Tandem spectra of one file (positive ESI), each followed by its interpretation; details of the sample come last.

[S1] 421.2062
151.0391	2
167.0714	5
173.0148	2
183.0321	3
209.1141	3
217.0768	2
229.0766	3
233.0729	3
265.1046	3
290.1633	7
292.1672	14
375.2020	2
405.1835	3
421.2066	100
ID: Mass differences fit CH2O2 to 375.2020, C5H7NO3 to 292.1672. Observed at 3.3 min.

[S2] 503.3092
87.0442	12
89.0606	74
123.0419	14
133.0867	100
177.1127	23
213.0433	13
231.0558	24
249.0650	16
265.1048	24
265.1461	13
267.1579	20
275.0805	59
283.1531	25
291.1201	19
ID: [M+H]+ of C22H46O12, probably undecaethylene glycol, OCCOCCOCCOCCOCCOCCOCCOCCOCCOCCOCCO. Observed at 3.3 min.
Possible structures for C22H46O12 [M+H]+ (probability): undecaethylene glycol, OCCOCCOCCOCCOCCOCCOCCOCCOCCOCCOCCO (0.85); none of these (0.15)
Peak formulas, by exact mass: m/z 87.0442 C4H7O2+; m/z 89.0606 C4H9O2+; m/z 133.0867 C6H13O3+; m/z 177.1127 C8H17O4+; m/z 265.1461 C15H21O4+; m/z 267.1579 C15H23O4+

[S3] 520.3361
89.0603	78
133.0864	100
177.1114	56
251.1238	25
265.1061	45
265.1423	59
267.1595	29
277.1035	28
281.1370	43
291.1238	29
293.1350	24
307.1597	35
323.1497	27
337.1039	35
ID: [M+NH4]+ of C22H46O12, probably undecaethylene glycol, OCCOCCOCCOCCOCCOCCOCCOCCOCCOCCOCCO. This scan alone may not settle the call. Observed at 3.3 min.
Possible structures for C22H46O12 [M+NH4]+ (probability): undecaethylene glycol, OCCOCCOCCOCCOCCOCCOCCOCCOCCOCCOCCO (0.78); none of these (0.22)
Peak formulas, by exact mass: m/z 89.0603 C4H9O2+; m/z 133.0864 C6H13O3+; m/z 177.1114 C8H17O4+; m/z 265.1061 C14H17O5+; m/z 265.1423 C15H21O4+; m/z 267.1595 C15H23O4+; m/z 281.1370 C15H21O5+

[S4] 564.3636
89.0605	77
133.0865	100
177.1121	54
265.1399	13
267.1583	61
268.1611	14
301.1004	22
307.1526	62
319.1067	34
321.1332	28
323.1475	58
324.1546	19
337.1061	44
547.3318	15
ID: [M+NH4]+ of C24H50O13, probably dodecaethylene glycol, OCCOCCOCCOCCOCCOCCOCCOCCOCCOCCOCCOCCO. Likely class: Organooxygen compounds. Observed at 3.4 min.
Possible structures for C24H50O13 [M+NH4]+ (probability): dodecaethylene glycol, OCCOCCOCCOCCOCCOCCOCCOCCOCCOCCOCCOCCO (0.72); none of these (0.28)
Peak formulas, by exact mass: m/z 89.0605 C4H9O2+; m/z 133.0865 C6H13O3+; m/z 177.1121 C8H17O4+; m/z 267.1583 C15H23O4+; m/z 547.3318 C24H51O13+

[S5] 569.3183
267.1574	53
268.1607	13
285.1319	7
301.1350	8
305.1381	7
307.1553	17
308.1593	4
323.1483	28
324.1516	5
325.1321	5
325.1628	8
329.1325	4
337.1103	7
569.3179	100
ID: [M+Na]+ of C24H50O13; best candidate, uncertain: dodecaethylene glycol, OCCOCCOCCOCCOCCOCCOCCOCCOCCOCCOCCOCCO. Another ion of the same compound would help confirm this. Observed at 3.4 min.
Peak formulas, by exact mass: m/z 337.1103 C11H22NaO10+; m/z 569.3179 C24H50NaO13+ precursor

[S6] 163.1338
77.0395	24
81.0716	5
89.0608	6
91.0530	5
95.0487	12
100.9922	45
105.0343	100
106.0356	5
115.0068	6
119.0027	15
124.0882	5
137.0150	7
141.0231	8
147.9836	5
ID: By mass alone: 89.0608 C4H9O2+. Observed at 3.4 min.

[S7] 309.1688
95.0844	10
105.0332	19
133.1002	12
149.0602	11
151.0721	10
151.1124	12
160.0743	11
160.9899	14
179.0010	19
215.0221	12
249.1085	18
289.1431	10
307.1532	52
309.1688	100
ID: Tentative composition C15H26NaO5+. This scan alone may not settle the call. Observed at 3.5 min.

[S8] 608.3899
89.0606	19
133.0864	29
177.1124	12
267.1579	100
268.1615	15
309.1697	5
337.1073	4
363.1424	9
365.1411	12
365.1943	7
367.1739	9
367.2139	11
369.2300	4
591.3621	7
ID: [M+NH4]+ of C26H54O14; best candidate, uncertain: HO-PEG13-OH, OCCOCCOCCOCCOCCOCCOCCOCCOCCOCCOCCOCCOCCO. Observed at 3.5 min.
Possible structures for C26H54O14 [M+NH4]+ (probability): HO-PEG13-OH, OCCOCCOCCOCCOCCOCCOCCOCCOCCOCCOCCOCCOCCO (0.66); none of these (0.34)
Peak formulas, by exact mass: m/z 89.0606 C4H9O2+; m/z 133.0864 C6H13O3+; m/z 177.1124 C8H17O4+; m/z 267.1579 C15H23O4+; m/z 309.1697 C17H25O5+; m/z 591.3621 C26H55O14+

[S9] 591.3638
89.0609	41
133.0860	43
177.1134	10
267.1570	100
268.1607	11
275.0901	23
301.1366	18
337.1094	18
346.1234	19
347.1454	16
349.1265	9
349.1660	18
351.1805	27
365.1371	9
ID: [M+H]+ of C26H54O14; best candidate, uncertain: HO-PEG13-OH, OCCOCCOCCOCCOCCOCCOCCOCCOCCOCCOCCOCCOCCO. This scan alone may not settle the call. Observed at 3.5 min.
Possible structures for C26H54O14 [M+H]+ (probability): HO-PEG13-OH, OCCOCCOCCOCCOCCOCCOCCOCCOCCOCCOCCOCCOCCO (0.70); none of these (0.30)
Peak formulas, by exact mass: m/z 89.0609 C4H9O2+; m/z 133.0860 C6H13O3+; m/z 177.1134 C8H17O4+; m/z 267.1570 C15H23O4+; m/z 275.0901 C15H15O5+

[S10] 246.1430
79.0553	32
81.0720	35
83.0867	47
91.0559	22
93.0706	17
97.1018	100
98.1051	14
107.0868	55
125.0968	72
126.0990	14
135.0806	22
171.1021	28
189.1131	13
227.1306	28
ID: By mass alone: 79.0553 C6H7+. Observed at 3.5 min.

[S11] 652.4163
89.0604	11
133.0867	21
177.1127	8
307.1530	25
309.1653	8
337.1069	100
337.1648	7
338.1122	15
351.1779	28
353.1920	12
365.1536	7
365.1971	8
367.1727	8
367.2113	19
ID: Tentative composition C28H62NO15+. This scan alone may not settle the call. Observed at 3.6 min.

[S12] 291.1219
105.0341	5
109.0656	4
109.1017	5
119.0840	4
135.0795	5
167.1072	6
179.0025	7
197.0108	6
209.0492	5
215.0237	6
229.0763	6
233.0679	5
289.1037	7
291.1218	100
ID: Tentative composition C14H20NaO5+. Another ion of the same compound would help confirm this. Observed at 3.6 min.

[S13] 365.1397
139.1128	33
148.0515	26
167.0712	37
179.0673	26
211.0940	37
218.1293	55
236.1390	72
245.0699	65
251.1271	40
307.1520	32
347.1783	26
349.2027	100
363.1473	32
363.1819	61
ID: Tentative composition C20H22NaO5+. Another ion of the same compound would help confirm this. Observed at 3.6 min.

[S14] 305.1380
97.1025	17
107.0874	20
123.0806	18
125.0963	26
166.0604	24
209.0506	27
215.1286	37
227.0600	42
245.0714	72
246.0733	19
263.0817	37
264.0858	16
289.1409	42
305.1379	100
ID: By mass alone: 107.0874 C8H11+, 97.1025 C7H13+. Observed at 3.6 min.

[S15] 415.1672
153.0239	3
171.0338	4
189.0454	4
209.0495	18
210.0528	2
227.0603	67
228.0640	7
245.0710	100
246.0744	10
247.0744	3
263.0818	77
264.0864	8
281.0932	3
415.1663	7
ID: Ranked ion formulas (unconfirmed): C22H27N2O4S+ (100% of fragment height). Observed at 3.6 min.

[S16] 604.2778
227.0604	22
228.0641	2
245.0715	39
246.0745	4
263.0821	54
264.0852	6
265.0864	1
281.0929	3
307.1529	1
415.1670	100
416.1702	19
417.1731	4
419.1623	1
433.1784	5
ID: Ranked ion formulas (unconfirmed): C31H42NO11+ (100% of fragment height). Observed at 3.6 min.

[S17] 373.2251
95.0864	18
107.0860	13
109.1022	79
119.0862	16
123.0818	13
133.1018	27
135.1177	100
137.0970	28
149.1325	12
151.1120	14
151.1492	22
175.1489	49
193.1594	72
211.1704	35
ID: Likely formula C19H32O7 ([M+H]+, ion C19H33O7+). Likely class: Fatty Acyls. Observed at 3.6 min.
Possible structures for C19H32O7 [M+H]+ (probability): CC1=CC(=O)CC(C)(C)C1CCC(C)OC1OC(CO)C(O)C(O)C1O (0.12); none of these (0.88)
Peak formulas, by exact mass: m/z 95.0864 C7H11+; m/z 107.0860 C8H11+; m/z 109.1022 C8H13+; m/z 119.0862 C9H11+; m/z 123.0818 C8H11O+; m/z 133.1018 C10H13+; m/z 135.1177 C10H15+; m/z 137.0970 C9H13O+; m/z 149.1325 C11H17+; m/z 151.1120 C10H15O+; m/z 151.1492 C11H19+; m/z 175.1489 C13H19+; m/z 193.1594 C13H21O+; m/z 211.1704 C13H23O2+

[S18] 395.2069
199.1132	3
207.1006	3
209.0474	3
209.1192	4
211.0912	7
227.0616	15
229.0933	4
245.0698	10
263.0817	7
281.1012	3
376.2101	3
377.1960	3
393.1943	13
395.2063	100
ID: The ion is C19H32NaO7+. Another ion of the same compound would help confirm this. Observed at 3.6 min.

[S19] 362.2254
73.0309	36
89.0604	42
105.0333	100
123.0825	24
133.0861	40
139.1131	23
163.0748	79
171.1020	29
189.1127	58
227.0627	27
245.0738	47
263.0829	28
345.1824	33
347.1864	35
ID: By mass alone: 123.0825 C8H11O+, 89.0604 C4H9O2+. Observed at 3.7 min.

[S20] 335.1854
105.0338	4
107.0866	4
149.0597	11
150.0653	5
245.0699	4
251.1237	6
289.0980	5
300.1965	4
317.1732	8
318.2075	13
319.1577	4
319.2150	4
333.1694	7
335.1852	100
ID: Mass differences fit H2O to 317.1732. By mass alone: 107.0866 C8H11+. Observed at 3.7 min.

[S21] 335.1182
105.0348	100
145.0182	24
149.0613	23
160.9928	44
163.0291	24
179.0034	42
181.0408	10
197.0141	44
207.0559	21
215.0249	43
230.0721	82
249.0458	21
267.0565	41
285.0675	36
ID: Reads as metal adduct ion. Observed at 3.8 min.

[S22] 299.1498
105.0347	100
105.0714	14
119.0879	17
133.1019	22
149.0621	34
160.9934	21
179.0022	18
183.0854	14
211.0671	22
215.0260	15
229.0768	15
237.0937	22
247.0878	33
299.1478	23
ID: Tentative composition C15H23O6+. This scan alone may not settle the call. Some main peaks are unassigned, so the spectrum may be mixed. Observed at 3.8 min.

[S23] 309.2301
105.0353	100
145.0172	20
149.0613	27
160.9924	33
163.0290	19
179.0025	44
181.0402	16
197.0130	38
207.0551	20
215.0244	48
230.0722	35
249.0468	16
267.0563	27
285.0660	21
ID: Unknown. Observed at 3.9 min.

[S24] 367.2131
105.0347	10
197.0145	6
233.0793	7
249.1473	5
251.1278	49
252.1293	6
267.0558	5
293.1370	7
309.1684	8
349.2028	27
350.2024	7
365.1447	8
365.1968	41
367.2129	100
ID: Tentative composition C20H31O6+. Observed at 3.9 min.
Peak formulas, by exact mass: m/z 105.0347 C7H5O+; m/z 249.1473 C15H21O3+; m/z 251.1278 C14H19O4+; m/z 293.1370 C16H21O5+; m/z 309.1684 C17H25O5+; m/z 349.2028 C20H29O5+; m/z 367.2129 C20H31O6+ precursor

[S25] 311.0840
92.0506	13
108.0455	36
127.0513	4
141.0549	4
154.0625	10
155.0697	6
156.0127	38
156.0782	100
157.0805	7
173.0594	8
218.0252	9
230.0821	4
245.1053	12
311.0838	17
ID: [M+H]+ of C12H14N4O4S; best candidate, uncertain: Sulfadimethoxine, COc1cc(NS(=O)(=O)c2ccc(N)cc2)nc(OC)n1. This scan alone may not settle the call. Observed at 3.9 min.
Possible structures for C12H14N4O4S [M+H]+ (probability): Sulfadimethoxine, COc1cc(NS(=O)(=O)c2ccc(N)cc2)nc(OC)n1 (0.66); sulphamoprine, COc1cc(OC)nc(NS(=O)(=O)c2ccc(N)cc2)n1 (0.08); Sulfadoxine, COc1ncnc(NS(=O)(=O)c2ccc(N)cc2)c1OC (0.04); none of these (0.22)
Peak formulas, by exact mass: m/z 92.0506 C6H6N+; m/z 108.0455 C6H6NO+; m/z 141.0549 C7H9O3+; m/z 154.0625 C6H8N3O2+; m/z 155.0697 C8H11O3+; m/z 156.0127 C6H6NO2S+; m/z 156.0782 C6H10N3O2+; m/z 245.1053 C12H13N4O2+; m/z 311.0838 C12H15N4O4S+ precursor

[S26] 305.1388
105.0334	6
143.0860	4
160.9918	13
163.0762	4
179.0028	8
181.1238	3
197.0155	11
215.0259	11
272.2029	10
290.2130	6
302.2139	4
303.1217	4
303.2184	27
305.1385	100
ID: Mass differences fit C6H10O5 to 143.0860. Observed at 3.9 min.

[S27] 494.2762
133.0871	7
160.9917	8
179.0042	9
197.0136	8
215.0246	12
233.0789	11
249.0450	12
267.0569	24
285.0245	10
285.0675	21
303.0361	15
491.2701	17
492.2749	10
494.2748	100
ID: Not annotated. Observed at 4.0 min.

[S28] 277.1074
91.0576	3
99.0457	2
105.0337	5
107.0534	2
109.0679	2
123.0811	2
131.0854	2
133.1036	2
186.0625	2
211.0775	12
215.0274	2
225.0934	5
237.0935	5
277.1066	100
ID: Tentative composition C15H17O5+. Observed at 4.0 min.
Peak formulas, by exact mass: m/z 99.0457 C5H7O2+; m/z 105.0337 C7H5O+; m/z 123.0811 C8H11O+; m/z 131.0854 C10H11+; m/z 211.0775 C14H11O2+; m/z 277.1066 C15H17O5+ precursor

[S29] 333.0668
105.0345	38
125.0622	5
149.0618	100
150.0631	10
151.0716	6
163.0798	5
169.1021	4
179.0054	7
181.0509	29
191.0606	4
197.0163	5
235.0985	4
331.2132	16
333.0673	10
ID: [M+Na]+ of C12H14N4O4S; best candidate, uncertain: Sulfadimethoxine, COc1cc(NS(=O)(=O)c2ccc(N)cc2)nc(OC)n1. Another ion of the same compound would help confirm this. Observed at 4.0 min.
Peak formulas, by exact mass: m/z 105.0345 C7H5O+; m/z 179.0054 C5H4N2NaO4+; m/z 235.0985 C12H12N4Na+; m/z 333.0673 C12H14N4NaO4S+ precursor

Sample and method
MS platform: maXis
Dose: high
Material: swab
Study: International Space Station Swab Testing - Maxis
Keywords: International Space Station, ISS, Swabs, Test
Repository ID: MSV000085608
